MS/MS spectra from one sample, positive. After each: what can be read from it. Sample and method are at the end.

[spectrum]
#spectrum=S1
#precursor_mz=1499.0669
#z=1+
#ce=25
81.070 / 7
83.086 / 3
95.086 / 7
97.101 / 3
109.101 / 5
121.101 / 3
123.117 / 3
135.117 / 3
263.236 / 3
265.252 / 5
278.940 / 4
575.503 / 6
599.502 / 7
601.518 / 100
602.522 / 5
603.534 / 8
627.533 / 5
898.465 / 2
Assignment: Tentative composition C83H154NO17P2+. Much of the strong signal is not assigned to this ion. RT = 16.5 min

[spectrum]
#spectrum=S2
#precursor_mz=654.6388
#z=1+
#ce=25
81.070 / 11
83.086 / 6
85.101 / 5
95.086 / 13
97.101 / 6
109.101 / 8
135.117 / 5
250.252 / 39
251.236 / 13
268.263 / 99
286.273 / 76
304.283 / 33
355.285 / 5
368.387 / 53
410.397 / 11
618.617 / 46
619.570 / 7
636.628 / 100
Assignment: C41H84NO4+; most likely C41H83NO4 as [M+H]+. No structure assigned. RT = 14.3 min

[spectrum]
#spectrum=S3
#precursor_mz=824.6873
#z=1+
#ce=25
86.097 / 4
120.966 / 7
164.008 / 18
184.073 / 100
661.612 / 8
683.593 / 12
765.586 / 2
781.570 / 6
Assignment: Tentative composition C49H95NO6P+. Another ion of the same compound would help confirm this. RT = 14.1 min.
Assigned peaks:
- 184.073 C5H15NO4P+
- 86.097 C5H12N+

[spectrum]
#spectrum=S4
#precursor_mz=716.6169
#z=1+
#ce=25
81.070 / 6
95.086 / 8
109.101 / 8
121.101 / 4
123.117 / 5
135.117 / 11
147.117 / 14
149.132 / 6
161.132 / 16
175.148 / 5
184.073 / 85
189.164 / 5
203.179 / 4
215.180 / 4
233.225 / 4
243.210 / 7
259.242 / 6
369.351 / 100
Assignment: Fragments with one fitting formula: 149.132 C11H17+, 147.117 C11H15+, 135.117 C10H15+, 109.101 C8H13+, 95.086 C7H11+, 81.070 C6H9+. RT = 16.7 min

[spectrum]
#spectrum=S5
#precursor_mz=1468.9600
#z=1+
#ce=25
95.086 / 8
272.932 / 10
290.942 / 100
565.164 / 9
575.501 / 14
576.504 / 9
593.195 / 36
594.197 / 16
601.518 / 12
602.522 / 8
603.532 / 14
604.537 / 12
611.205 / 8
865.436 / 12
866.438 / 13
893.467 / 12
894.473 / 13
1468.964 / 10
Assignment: Fragments with one fitting formula: 95.086 C7H11+. RT = 16.8 min

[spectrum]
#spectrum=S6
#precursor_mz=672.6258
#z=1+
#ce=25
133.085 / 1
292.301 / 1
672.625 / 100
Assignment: [M+Na]+ of Cer 42:1;O2, C42H83NO3. Another ion of the same compound would help confirm this. RT = 14.6 min.
Assigned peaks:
- 672.625 precursor
- 292.301 C20H38N+

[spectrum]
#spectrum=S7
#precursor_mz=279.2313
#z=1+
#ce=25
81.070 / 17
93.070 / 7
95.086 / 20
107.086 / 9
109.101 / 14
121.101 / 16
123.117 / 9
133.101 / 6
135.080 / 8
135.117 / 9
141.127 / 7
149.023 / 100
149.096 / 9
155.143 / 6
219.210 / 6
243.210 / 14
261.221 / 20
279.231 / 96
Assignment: Ion formula C18H31O2+; adduct and structure open. Class: Fatty Acyls. RT = 16.8 min.
Assigned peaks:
- 279.231 precursor
- 261.221 C18H29O+ loss of H2O
- 243.210 C18H27+ loss of 2 H2O
- 155.143 C10H19O+
- 149.096 C10H13O+
- 141.127 C9H17O+
- 135.117 C10H15+
- 135.080 C9H11O+
- 133.101 C10H13+
- 123.117 C9H15+
- 121.101 C9H13+
- 109.101 C8H13+
- 107.086 C8H11+
- 95.086 C7H11+
- 93.070 C7H9+
- 81.070 C6H9+

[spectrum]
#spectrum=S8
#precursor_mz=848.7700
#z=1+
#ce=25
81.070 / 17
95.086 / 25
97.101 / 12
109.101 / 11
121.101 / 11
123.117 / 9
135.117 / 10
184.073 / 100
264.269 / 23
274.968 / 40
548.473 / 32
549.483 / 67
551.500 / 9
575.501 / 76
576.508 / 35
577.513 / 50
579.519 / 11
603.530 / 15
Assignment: Fragments with one fitting formula: 135.117 C10H15+, 123.117 C9H15+, 121.101 C9H13+, 109.101 C8H13+, 97.101 C7H13+, 95.086 C7H11+, 81.070 C6H9+. RT = 16.8 min

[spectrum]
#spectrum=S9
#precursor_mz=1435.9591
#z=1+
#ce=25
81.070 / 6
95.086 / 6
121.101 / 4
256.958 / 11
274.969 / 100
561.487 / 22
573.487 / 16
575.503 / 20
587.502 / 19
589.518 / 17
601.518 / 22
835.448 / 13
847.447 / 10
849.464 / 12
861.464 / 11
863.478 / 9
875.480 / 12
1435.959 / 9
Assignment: Fragments with one fitting formula: 95.086 C7H11+, 81.070 C6H9+. RT = 16.2 min

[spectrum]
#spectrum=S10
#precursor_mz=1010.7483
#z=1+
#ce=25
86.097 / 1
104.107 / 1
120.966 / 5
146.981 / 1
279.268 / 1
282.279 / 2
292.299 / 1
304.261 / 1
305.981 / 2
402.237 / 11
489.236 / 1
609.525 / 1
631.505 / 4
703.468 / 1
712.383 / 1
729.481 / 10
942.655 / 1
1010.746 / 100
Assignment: Ion formula C55H105NNaO13+; adduct and structure open. Another ion of the same compound would help confirm this. RT = 14.3 min

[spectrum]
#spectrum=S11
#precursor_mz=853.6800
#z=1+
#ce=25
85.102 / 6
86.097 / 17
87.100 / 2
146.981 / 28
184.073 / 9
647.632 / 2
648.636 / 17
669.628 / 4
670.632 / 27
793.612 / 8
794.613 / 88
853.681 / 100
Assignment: Tentative composition C48H96NNaO7P+. The selected precursor is its M+1 isotope peak. RT = 14.5 min

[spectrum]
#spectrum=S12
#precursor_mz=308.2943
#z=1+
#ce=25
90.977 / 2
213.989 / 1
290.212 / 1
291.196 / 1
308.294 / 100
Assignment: Tentative composition C20H38NO+. RT = 14.5 min

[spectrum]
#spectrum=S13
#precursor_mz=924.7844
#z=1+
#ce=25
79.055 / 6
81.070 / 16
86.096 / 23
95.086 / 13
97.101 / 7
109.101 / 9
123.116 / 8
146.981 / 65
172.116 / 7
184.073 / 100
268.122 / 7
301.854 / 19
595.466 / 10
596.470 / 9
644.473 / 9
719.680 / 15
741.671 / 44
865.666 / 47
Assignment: Fragments with one fitting formula: 97.101 C7H13+, 95.086 C7H11+, 86.096 C5H12N+, 81.070 C6H9+, 79.055 C6H7+. RT = 16.3 min

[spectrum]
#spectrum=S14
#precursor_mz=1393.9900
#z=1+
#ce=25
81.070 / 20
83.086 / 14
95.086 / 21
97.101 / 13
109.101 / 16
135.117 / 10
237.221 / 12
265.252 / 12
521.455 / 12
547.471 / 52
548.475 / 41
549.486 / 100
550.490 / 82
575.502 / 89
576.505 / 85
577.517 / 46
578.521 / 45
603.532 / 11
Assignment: Ion formula C75H144NO17P2+; adduct and structure open. The selected precursor is its M+1 isotope peak. RT = 16.4 min

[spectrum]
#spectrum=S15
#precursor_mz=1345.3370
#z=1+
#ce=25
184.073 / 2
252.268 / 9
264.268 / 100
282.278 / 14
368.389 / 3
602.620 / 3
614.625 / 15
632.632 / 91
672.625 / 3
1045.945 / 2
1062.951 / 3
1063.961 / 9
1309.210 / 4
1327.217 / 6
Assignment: Tentative composition C86H174N3O6+. Another ion of the same compound would help confirm this. RT = 15.1 min

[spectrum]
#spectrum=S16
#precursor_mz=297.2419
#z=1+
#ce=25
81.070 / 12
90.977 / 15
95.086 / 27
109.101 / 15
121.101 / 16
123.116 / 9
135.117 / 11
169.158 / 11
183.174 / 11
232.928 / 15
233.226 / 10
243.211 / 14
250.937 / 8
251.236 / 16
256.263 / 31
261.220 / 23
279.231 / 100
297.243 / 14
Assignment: Ion formula C18H33O3+; adduct and structure open. RT = 14.3 min

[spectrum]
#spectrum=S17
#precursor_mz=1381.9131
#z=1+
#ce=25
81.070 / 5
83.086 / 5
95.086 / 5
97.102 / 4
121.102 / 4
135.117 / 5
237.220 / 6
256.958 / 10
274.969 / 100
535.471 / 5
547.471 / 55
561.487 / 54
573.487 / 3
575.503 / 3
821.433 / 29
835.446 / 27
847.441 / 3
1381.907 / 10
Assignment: Fragments with one fitting formula: 83.086 C6H11+, 81.070 C6H9+. RT = 15.7 min

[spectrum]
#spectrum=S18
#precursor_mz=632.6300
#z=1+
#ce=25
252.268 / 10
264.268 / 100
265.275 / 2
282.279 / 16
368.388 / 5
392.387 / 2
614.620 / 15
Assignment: Tentatively the lipid Cer 42:1;O2 (C42H83NO3, [M+H-H2O]+). RT = 16.1 min.
Assigned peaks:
- 282.279 C18H36NO+
- 264.268 C18H34N+
- 252.268 C17H34N+

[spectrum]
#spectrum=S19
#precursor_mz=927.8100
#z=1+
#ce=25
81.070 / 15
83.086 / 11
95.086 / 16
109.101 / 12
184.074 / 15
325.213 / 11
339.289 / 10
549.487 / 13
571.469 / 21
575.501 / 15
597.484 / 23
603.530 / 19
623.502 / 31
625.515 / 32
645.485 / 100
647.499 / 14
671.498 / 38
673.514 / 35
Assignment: Tentative composition C58H107N2O6+. Another ion of the same compound would help confirm this. The spectrum may be mixed. RT = 17.0 min.
Assigned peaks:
- 673.514 C40H69N2O6+
- 647.499 C38H67N2O6+
- 645.485 C38H65N2O6+
- 625.515 C36H69N2O6+
- 623.502 C36H67N2O6+
- 603.530 C34H71N2O6+
- 597.484 C34H65N2O6+
- 575.501 C32H67N2O6+
- 571.469 C32H63N2O6+
- 549.487 C35H65O4+
- 339.289 C21H39O3+
- 325.213 C17H29N2O4+
- 184.074 C9H12O4+•
- 109.101 C8H13+
- 95.086 C7H11+
- 83.086 C6H11+
- 81.070 C6H9+

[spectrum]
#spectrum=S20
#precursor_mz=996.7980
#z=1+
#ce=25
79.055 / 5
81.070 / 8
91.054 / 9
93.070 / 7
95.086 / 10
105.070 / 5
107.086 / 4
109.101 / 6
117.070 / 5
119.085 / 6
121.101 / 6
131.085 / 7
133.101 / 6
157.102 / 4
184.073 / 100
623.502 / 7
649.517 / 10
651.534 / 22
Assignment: Fragments with one fitting formula: 131.085 C10H11+, 121.101 C9H13+, 119.085 C9H11+, 117.070 C9H9+, 109.101 C8H13+, 105.070 C8H9+, 95.086 C7H11+, 93.070 C7H9+, 91.054 C7H7+, 81.070 C6H9+. RT = 16.7 min

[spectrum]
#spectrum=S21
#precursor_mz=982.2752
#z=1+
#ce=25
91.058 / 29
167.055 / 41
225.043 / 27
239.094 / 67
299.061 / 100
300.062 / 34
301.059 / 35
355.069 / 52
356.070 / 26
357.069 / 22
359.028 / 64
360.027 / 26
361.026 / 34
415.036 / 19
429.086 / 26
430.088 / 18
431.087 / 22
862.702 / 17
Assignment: Likely siloxane background ion. RT = 15.1 min

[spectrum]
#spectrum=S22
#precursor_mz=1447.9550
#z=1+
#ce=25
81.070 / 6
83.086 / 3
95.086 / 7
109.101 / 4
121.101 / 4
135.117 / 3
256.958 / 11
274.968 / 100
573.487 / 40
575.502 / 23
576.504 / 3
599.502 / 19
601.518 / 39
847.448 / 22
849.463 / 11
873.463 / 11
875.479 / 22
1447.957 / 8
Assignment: Tentative composition C79H142NaO17P2+. Much of the strong signal is not assigned to this ion. RT = 16.1 min

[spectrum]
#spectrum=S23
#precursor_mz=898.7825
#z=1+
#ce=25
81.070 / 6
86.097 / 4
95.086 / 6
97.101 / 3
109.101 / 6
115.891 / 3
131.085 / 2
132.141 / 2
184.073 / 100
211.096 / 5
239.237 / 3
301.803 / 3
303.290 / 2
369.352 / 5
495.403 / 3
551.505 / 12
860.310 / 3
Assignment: Fragments with one fitting formula: 109.101 C8H13+, 95.086 C7H11+, 81.070 C6H9+. RT = 16.6 min

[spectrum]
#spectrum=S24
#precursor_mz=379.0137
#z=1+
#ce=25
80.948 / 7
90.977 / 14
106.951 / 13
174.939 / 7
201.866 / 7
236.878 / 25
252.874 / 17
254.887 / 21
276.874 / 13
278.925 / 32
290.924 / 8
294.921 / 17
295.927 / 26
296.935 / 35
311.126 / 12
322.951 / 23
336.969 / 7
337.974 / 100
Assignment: Likely inorganic or metal-containing ion. RT = 15.3 min

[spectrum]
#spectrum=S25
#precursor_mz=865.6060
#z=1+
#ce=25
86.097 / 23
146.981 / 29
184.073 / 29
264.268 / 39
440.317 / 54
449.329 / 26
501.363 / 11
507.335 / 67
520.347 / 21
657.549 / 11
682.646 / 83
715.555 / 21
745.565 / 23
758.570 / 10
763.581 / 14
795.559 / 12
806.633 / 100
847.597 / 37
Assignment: Losses from the precursor: H2O to 847.597. Fragments with one fitting formula: 86.097 C5H12N+. RT = 14.2 min

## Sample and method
Sample origin: Homo sapiens
MS platform: ABI Sciex 6600 TripleTOF
Study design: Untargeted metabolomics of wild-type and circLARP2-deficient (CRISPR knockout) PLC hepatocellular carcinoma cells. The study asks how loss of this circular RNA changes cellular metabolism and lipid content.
Sample: material: Cultured cells; genotype: wild type; strain: PLC/PRF/5 (PLC) hepatocellular carcinoma cell line; chromatography: HILIC; ACQUITY UPLC BEH Amide (100 x 2.1mm,1.7um)
Data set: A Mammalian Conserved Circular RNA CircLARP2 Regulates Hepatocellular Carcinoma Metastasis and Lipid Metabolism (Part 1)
